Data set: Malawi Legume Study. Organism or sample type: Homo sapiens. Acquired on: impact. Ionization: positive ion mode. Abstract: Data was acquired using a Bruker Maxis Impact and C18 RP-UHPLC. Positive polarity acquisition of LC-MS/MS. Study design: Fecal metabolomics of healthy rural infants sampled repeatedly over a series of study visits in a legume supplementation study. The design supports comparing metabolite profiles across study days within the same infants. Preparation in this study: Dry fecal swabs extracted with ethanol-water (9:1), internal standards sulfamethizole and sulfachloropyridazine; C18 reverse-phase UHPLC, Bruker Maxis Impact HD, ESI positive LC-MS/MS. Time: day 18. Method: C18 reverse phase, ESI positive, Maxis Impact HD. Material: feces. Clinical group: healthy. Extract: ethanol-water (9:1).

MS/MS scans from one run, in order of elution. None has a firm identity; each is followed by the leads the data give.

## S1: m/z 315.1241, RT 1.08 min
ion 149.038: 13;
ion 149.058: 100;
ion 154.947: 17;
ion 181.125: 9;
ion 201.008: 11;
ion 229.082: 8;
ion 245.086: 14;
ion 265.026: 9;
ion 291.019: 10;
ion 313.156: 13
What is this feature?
Best ion formula, uncertain: C18H19O5+. A better scan would help confirm this.

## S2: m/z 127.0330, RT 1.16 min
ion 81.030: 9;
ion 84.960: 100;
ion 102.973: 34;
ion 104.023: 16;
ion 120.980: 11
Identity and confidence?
Reads as inorganic or metal-containing ion.

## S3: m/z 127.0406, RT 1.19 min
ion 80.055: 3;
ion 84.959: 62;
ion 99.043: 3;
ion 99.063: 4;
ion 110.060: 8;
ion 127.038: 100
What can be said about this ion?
Reads as inorganic or metal-containing ion. A better scan would help confirm this.

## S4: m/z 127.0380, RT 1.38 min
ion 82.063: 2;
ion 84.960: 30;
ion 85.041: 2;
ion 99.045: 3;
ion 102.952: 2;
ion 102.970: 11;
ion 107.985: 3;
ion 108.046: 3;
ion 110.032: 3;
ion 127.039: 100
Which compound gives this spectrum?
Reads as inorganic or metal-containing ion.

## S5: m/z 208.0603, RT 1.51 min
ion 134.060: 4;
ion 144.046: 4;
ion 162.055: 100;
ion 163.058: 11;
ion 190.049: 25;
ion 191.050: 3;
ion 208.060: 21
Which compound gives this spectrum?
Ion C10H10NO4+, likely [M+H]+ of C10H9NO4; structure open. A better scan would help confirm this.
Peak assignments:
  162.055 C9H8NO2+
  208.060 C10H10NO4+ precursor

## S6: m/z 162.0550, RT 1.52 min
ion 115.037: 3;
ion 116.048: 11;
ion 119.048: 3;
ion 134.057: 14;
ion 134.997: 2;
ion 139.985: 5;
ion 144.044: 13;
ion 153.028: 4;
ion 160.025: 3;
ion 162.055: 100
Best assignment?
The ion is C9H8NO2+. A better scan would help confirm this.

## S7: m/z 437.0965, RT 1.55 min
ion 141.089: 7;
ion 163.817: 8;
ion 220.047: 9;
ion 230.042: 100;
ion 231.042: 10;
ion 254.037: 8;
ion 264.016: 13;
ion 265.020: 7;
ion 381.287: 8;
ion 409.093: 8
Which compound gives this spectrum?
Best ion formula, uncertain: C20H18N2NaO8+. A better scan would help confirm this.
Peak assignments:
  230.042 C10H9NNaO4+
  231.042 C14H8NaO2+

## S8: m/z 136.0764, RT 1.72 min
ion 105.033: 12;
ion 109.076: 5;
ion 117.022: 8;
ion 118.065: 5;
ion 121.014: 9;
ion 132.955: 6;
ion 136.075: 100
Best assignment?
Best ion formula, uncertain: C8H10NO+. A better scan would help confirm this.
